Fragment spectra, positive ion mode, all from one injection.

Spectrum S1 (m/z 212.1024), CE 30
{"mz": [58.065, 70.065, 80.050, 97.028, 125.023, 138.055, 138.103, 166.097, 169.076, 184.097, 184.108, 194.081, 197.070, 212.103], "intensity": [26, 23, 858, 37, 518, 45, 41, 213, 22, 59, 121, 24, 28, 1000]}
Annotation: Neutral losses: CO to 184.108, CH2O2 to 166.097. Ranked ion formulas (unconfirmed): C9H14N3O3+, score 0.75. Top candidate: [M+H]+ of C9H13N3O3. If C9H14N3O3+: fragment formulas: 184.108 C8H14N3O2+, 166.097 C8H12N3O+, 138.103 C7H12N3+, 138.055 C7H8NO2+, 125.023 C6H5O3+, 97.028 C5H5O2+, 80.050 C5H6N+. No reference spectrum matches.

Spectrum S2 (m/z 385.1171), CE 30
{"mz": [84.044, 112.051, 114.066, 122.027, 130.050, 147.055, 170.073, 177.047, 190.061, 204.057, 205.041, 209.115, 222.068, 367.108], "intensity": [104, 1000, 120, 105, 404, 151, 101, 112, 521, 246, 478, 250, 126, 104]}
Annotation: Neutral losses: H2O to 367.108. Small ions: 130.050 C5H8NO3+, 114.066 C4H8N3O+, 112.051 C4H6N3O+, 84.044 C4H6NO+. No formula scored well. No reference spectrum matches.

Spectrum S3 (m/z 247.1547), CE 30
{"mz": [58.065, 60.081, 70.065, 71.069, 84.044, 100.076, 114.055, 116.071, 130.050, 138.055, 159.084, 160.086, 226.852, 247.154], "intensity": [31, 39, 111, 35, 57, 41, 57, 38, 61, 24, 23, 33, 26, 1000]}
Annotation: Small ions: 100.076 C5H10NO+, 84.044 C4H6NO+, 70.065 C4H8N+, 60.081 C3H10N+, 58.065 C3H8N+. Possible markers: 84.044 (glutamate or glutamine fragment), 70.065 (proline immonium). No formula scored well. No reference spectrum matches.

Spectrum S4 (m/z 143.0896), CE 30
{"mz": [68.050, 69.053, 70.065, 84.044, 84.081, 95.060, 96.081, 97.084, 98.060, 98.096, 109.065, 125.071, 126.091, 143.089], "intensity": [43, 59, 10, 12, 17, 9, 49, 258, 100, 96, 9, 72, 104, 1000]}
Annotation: Composition C7H12NO2+; not identified further. The selected precursor is its M+1 isotope peak.

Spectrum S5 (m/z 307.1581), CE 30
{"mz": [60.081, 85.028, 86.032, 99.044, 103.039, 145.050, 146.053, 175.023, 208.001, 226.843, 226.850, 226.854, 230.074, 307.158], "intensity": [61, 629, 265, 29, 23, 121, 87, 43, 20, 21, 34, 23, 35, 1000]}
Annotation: Composition C13H24NO7+; not identified further. Class: Fatty Acyls. The selected precursor is its M+1 isotope peak.

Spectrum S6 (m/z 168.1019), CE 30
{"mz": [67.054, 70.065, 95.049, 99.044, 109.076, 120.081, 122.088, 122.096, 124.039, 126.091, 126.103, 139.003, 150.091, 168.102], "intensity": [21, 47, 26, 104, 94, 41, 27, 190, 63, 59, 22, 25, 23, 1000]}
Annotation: Composition C9H14NO2+; not identified further.
Possible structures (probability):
- Ecgonine, CN1C2CCC1C(C(=O)O)C(O)C2 as [M+H-H2O]+, p=0.30
- 3-(dimethylamino)-5-ethenyl-5-hydroxycyclopent-2-en-1-one, C=CC1(O)CC(N(C)C)=CC1=O as [M+H]+, p=0.05
- 1-propyl-2-hydroxyacetylpyrrole, CCCn1cccc1C(=O)CO as [M+H]+, p=0.04
- none of these, p=0.61
Annotated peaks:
- m/z 67.054 C5H7+
- m/z 70.065 C4H8N+
- m/z 95.049 C6H7O+
- m/z 99.044 C5H7O2+
- m/z 120.081 C8H10N+
- m/z 122.096 C8H12N+
- m/z 124.039 C6H6NO2+
- m/z 126.091 C7H12NO+
- m/z 150.091 C9H12NO+
- m/z 168.102 C9H14NO2+ (precursor)

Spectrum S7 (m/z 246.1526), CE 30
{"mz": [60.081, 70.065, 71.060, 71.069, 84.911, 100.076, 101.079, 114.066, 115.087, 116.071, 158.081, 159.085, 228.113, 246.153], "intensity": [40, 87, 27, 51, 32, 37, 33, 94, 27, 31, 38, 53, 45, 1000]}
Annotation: Tentative composition C11H21N2O4+. The selected precursor is its M+1 isotope peak.

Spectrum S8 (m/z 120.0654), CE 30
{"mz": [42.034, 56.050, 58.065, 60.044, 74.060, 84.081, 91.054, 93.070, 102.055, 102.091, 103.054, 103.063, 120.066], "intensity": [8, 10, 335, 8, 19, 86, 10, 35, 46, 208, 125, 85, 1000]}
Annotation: Ion C4H10NO3+, likely [M+H]+ of C4H9NO3; structure open.
Possible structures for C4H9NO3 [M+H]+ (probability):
- 2-hydroxy-N,N-dimethyl-2-oxoethanamine oxide, C[N+](C)([O-])CC(=O)O (in silico), p=0.11
- none of these, p=0.89
Annotated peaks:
- m/z 58.065 C3H8N+
- m/z 74.060 C3H8NO+
- m/z 102.055 C4H8NO2+
- m/z 120.066 C4H10NO3+ (precursor)

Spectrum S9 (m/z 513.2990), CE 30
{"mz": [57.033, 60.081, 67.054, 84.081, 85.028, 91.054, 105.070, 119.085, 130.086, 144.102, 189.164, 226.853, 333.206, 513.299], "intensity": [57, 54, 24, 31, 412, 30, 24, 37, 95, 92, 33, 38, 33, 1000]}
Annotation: Ranked ion formulas (unconfirmed): C26H45N2O6S+, score 0.51. If C26H45N2O6S+: fragments: 333.206 C20H29O4+, 189.164 C14H21+, 144.102 C7H14NO2+, 130.086 C6H12NO2+, 119.085 C9H11+, 105.070 C8H9+, 91.054 C7H7+, 85.028 C4H5O2+, 84.081 C5H10N+, 67.054 C5H7+, 60.081 C3H10N+, 57.033 C3H5O+. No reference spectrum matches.

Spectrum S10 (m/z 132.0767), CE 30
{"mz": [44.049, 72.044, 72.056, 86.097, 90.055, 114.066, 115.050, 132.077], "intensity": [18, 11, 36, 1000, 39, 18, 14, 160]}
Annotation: Tentative composition C4H10N3O2+. Much of the strong signal is not assigned to this ion.

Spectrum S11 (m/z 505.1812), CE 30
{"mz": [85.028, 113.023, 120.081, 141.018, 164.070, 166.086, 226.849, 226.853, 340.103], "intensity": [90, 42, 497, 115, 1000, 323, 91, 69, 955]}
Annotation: Ranked ion formulas (unconfirmed): C24H29N2O10+, score 0.81. If C24H29N2O10+: fragment formulas: 340.103 C15H18NO8+, 166.086 C9H12NO2+, 164.070 C9H10NO2+, 141.018 C6H5O4+, 120.081 C8H10N+, 113.023 C5H5O3+, 85.028 C4H5O2+. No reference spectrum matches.

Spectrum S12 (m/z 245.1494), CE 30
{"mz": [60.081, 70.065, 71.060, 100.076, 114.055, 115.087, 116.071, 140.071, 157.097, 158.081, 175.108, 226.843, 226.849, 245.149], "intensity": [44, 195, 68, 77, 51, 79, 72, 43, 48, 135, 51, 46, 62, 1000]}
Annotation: Tentative composition C11H21N2O4+. Class: Carboxylic acids and derivatives.
Annotated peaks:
- m/z 60.081 C3H10N+
- m/z 70.065 C4H8N+
- m/z 71.060 C3H7N2+
- m/z 100.076 C5H10NO+
- m/z 114.055 C5H8NO2+
- m/z 115.087 C5H11N2O+
- m/z 116.071 C5H10NO2+
- m/z 140.071 C7H10NO2+
- m/z 157.097 C7H13N2O2+
- m/z 158.081 C7H12NO3+
- m/z 175.108 C7H15N2O3+
- m/z 245.149 C11H21N2O4+ (precursor)

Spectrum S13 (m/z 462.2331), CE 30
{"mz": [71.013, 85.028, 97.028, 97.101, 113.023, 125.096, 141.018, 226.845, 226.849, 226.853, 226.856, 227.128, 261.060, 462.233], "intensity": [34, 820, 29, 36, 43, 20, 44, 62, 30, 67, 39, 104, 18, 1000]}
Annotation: Tentative composition C21H36NO10+.
Annotated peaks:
- m/z 71.013 C3H3O2+
- m/z 85.028 C4H5O2+
- m/z 97.101 C7H13+
- m/z 113.023 C5H5O3+
- m/z 141.018 C6H5O4+
- m/z 227.128 C12H19O4+
- m/z 462.233 C21H36NO10+ (precursor)

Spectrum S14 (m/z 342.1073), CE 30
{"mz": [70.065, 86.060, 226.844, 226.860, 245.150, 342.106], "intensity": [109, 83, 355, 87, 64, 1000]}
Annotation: Small ions: 86.060 C4H8NO+, 70.065 C4H8N+. Possible markers: 70.065 (proline immonium). No formula scored well. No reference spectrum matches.

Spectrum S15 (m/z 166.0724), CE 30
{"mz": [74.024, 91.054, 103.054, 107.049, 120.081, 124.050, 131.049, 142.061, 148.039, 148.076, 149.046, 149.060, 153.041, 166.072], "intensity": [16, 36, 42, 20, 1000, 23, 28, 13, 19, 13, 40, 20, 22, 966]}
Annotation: Tentative composition C6H8N5O+.

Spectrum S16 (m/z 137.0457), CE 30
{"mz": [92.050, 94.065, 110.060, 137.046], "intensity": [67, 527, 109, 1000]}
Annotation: Ion C5H5N4O+, likely [M+H]+ of C5H4N4O; structure open.

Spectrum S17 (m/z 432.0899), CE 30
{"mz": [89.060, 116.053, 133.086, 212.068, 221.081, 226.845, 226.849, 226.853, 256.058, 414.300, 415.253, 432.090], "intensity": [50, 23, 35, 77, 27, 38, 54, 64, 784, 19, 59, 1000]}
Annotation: Neutral losses: C6H8O6 to 256.058. Ranked ion formulas (unconfirmed): C13H23NO13P+, score 0.77. Top candidate: [M+H]+ of C13H22NO13P. If C13H23NO13P+: fragments: 256.058 C7H15NO7P+, 212.068 C6H15NO5P+, 133.086 C6H13O3+, 89.060 C4H9O2+. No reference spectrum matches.

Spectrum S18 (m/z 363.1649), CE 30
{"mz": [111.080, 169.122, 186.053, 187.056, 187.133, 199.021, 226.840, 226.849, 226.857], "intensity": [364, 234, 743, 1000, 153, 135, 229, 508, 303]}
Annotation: Neutral losses: C6H8O6 to 187.133. Small ions: 169.122 C10H17O2+, 111.080 C7H11O+. No formula scored well. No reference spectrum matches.

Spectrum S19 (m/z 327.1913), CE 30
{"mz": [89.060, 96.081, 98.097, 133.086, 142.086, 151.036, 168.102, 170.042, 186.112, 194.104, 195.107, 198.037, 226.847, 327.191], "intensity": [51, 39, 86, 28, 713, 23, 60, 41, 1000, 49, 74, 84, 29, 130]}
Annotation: Ranked ion formulas (unconfirmed): C16H27N2O5+, score 0.81. Top candidate: [M+H]+ of C16H26N2O5. If C16H27N2O5+: fragments: 186.112 C9H16NO3+, 168.102 C9H14NO2+, 142.086 C7H12NO2+, 98.097 C6H12N+, 89.060 C4H9O2+. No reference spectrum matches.

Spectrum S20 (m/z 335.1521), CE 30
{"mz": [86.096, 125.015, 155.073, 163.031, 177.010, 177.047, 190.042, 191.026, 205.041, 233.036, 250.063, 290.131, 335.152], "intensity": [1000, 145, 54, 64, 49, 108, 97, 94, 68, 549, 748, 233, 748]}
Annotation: Ion C18H24ClN2O2+, likely [M+H]+ of C18H23ClN2O2; structure open.
Annotated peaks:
- m/z 86.096 C5H12N+
- m/z 125.015 C7H6Cl+
- m/z 163.031 C10H8Cl+
- m/z 177.010 C10H6ClO+
- m/z 177.047 C11H10Cl+
- m/z 190.042 C11H9ClN+
- m/z 191.026 C11H8ClO+
- m/z 205.041 C12H10ClO+
- m/z 233.036 C13H10ClO2+
- m/z 250.063 C13H13ClNO2+
- m/z 290.131 C17H21ClNO+
- m/z 335.152 C18H24ClN2O2+ (precursor)

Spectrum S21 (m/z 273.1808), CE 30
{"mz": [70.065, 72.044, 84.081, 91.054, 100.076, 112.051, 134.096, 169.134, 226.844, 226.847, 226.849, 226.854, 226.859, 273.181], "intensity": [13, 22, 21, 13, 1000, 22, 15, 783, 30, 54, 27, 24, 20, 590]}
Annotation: Ranked ion formulas (unconfirmed): C13H25N2O4+, score 0.85. Top candidate: [M+H]+ of C13H24N2O4. If C13H25N2O4+: fragment formulas: 169.134 C9H17N2O+, 100.076 C5H10NO+. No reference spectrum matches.

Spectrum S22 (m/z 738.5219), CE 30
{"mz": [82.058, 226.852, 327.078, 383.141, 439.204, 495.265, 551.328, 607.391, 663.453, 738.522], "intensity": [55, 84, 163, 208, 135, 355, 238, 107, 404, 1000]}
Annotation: Tentative composition C50H69NNaO2+.
Annotated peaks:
- m/z 327.078 C23H12NaO+
- m/z 383.141 C27H20NaO+
- m/z 439.204 C31H28NaO+
- m/z 495.265 C35H36NaO+
- m/z 551.328 C39H44NaO+
- m/z 607.391 C43H52NaO+
- m/z 663.453 C47H60NaO+
- m/z 738.522 C50H69NNaO2+ (precursor)

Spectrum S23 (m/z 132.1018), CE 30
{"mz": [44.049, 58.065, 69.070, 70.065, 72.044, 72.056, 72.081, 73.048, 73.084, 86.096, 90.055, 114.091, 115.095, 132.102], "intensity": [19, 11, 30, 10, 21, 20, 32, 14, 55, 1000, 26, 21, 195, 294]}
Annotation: [M+H]+ of C6H13NO2; a weak lead is Isoleucine, CCC(C)C(N)C(=O)O or something close to it.
Possible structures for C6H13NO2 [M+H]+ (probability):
- Isoleucine, CCC(C)C(N)C(=O)O, p=0.26
- Leucine, CC(C)CC(N)C(=O)O, p=0.09
- Norleucine, CCCCC(N)C(=O)O, p=0.03
- none of these, p=0.62
Annotated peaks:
- m/z 86.096 C5H12N+
- m/z 132.102 C6H14NO2+ (precursor)

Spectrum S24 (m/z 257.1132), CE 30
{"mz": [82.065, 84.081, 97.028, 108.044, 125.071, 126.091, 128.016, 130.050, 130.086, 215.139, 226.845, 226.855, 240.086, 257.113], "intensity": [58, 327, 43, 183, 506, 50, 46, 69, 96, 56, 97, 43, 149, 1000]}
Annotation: Tentative composition C11H17N2O5+. This spectrum alone may not be enough to confirm it.
Possible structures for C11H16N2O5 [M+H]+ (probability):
- 1-(beta-Ribofuranosyl)-1,4-dihydronicotinamide, NC(=O)C1=CN(C2OC(CO)C(O)C2O)C=CC1, p=0.34
- O=C(NC1OC(CO)C(O)C1O)C1C=NC=CC1, p=0.05
- NC(=O)C1=CN(C2(O)COC(CO)C2O)C=CC1, p=0.03
- none of these, p=0.58
Annotated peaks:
- m/z 82.065 C5H8N+
- m/z 84.081 C5H10N+
- m/z 97.028 C5H5O2+
- m/z 108.044 C6H6NO+
- m/z 125.071 C6H9N2O+
- m/z 126.091 C7H12NO+
- m/z 130.050 C5H8NO3+
- m/z 130.086 C6H12NO2+
- m/z 240.086 C11H14NO5+
- m/z 257.113 C11H17N2O5+ (precursor)

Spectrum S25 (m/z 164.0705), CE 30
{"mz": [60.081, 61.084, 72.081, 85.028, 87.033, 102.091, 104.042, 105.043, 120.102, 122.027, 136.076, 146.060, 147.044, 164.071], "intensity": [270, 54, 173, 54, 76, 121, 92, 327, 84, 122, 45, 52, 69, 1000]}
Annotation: Ion C9H10NO2+, likely [M+H]+ of C9H9NO2; structure open.

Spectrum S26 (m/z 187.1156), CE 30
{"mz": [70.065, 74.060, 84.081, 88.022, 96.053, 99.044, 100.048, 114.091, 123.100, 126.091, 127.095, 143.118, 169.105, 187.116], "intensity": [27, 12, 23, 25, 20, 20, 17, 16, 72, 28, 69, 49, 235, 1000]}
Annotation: Composition C9H16NO3+; not identified further. The selected precursor is its M+1 isotope peak.

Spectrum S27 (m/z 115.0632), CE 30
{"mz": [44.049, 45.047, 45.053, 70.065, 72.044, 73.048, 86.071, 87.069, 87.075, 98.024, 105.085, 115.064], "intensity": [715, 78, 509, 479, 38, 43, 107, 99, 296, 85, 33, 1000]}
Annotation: Neutral losses: CO to 87.069. Small ions: 72.044 C3H6NO+, 70.065 C4H8N+, 44.049 C2H6N+. Possible markers: 70.065 (proline immonium). No formula scored well. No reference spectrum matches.

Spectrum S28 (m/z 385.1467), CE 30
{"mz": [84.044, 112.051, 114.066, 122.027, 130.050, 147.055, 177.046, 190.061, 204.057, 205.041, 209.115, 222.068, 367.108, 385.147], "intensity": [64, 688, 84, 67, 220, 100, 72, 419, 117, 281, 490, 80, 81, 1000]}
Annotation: Neutral losses: C6H8O6 to 209.115. Small ions: 130.050 C5H8NO3+, 114.066 C4H8N3O+, 112.051 C4H6N3O+, 84.044 C4H6NO+. No formula scored well. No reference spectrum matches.

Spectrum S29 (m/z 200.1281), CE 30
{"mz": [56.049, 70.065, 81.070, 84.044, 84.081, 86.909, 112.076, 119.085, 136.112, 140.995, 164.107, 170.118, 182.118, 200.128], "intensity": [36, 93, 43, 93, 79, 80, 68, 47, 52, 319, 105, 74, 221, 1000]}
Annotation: Composition C10H18NO3+; not identified further.
Annotated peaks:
- m/z 56.049 C3H6N+
- m/z 70.065 C4H8N+
- m/z 81.070 C6H9+
- m/z 84.044 C4H6NO+
- m/z 84.081 C5H10N+
- m/z 112.076 C6H10NO+
- m/z 119.085 C9H11+
- m/z 136.112 C9H14N+
- m/z 164.107 C10H14NO+
- m/z 170.118 C9H16NO2+
- m/z 182.118 C10H16NO2+
- m/z 200.128 C10H18NO3+ (precursor)
